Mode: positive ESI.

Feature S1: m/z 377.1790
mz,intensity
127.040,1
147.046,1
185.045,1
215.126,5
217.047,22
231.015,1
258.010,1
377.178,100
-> Likely formula C15H30O9 ([M+Na]+, ion C15H30NaO9+). RT 105 s.

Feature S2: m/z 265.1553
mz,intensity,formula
81.071,3,
105.034,14,C7H5O+ (loss of C7H16N2O2)
120.081,22,C8H10N+ (loss of C6H11NO3)
145.030,3,
147.044,43,C9H7O2+ (loss of C5H14N2O)
158.998,3,
166.086,30,C9H12NO2+ (loss of C5H9NO)
167.092,3,
177.055,34,C10H9O3+ (loss of C4H12N2)
178.051,3,
204.102,100,C12H14NO2+ (loss of C2H7NO)
205.106,10,
220.135,5,
220.909,3,
224.058,7,
239.024,8,
243.002,3,
265.155,20,C14H21N2O3+ (precursor)
-> Likely formula C14H20N2O3 ([M+H]+, ion C14H21N2O3+). Class: Carboxylic acids and derivatives. RT 105 s.

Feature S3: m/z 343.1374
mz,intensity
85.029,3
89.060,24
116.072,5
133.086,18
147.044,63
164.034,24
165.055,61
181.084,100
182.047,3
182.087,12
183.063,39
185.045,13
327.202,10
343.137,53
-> Neutral losses: C6H10O5 to 181.084. By mass alone: 133.086 C6H13O3+, 89.060 C4H9O2+. Formula candidates: C14H24NaO8+ (67% of fragment height). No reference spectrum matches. RT 105 s.

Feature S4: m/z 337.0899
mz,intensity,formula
85.029,9,C4H5O2+
95.085,17,C7H11+
105.034,6,C7H5O+
113.096,29,C7H13O+
120.082,4,
123.082,5,
129.058,3,
141.093,45,
147.045,3,
159.104,25,
175.037,100,C8H8NaO3+ (loss of C6H10O5)
176.043,12,
177.055,31,C10H9O3+ (loss of C4H9NaO5)
185.044,12,C8H9O5+ (loss of C6H9NaO3)
235.979,3,
253.992,3,
315.891,5,
337.094,17,
-> Tentative composition C14H18NaO8+. RT 106 s.

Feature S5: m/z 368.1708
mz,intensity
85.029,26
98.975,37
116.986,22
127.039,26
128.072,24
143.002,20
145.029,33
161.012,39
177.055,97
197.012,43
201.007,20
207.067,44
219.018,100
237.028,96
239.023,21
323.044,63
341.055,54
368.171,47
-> Tentative composition C18H26NO7+. This scan alone may not settle the call. RT 107 s.

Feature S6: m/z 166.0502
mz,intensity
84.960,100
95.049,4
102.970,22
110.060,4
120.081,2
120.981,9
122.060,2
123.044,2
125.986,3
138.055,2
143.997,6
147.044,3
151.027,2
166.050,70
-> The ion is C8H8NO3+. May be an in-source fragment. Some main peaks are unassigned, so the spectrum may be mixed. RT 107 s.

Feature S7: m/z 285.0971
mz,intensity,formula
79.054,9,C6H7+
81.034,6,C5H5O+
85.029,100,C4H5O2+
86.032,7,
87.045,2,
91.039,10,C3H7O3+ (loss of C10H10O4)
97.029,25,C5H5O2+ (loss of C8H12O5)
99.045,5,
105.035,6,
109.029,7,C6H5O2+ (loss of C7H12O5)
123.044,41,C7H7O2+ (loss of C6H10O5)
127.039,34,C6H7O3+ (loss of C7H10O4)
145.050,33,C6H9O4+ (loss of C7H8O3)
146.054,4,
197.013,10,
215.026,4,
-> [M+H]+ of C13H16O7; a weak lead is Benzoyl-beta-D-glucoside, O=C(OC1OC(CO)C(O)C(O)C1O)c1ccccc1 or something close to it. Class: Organooxygen compounds. RT 108 s.
Ranked candidates for C13H16O7 [M+H]+: Benzoyl-beta-D-glucoside, O=C(OC1OC(CO)C(O)C(O)C1O)c1ccccc1, p=0.63; none of these, p=0.37

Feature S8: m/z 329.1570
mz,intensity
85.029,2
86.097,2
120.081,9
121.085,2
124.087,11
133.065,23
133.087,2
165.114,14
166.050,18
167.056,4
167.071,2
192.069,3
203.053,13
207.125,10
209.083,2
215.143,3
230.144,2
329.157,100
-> By mass alone: 165.114 C8H13N4+, 124.087 C6H10N3+, 120.081 C8H10N+, 86.097 C5H12N+, 85.029 C4H5O2+. No confident formula. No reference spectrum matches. RT 108 s.

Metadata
Species: Zea mays
MS platform: Q-Exactive
Preparation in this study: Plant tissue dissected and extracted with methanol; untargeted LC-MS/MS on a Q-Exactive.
Treatment: untreated control
Material: corn plant tissue
Extract: methanol
Dataset: Corn-Bacillus Interaction V
Accession: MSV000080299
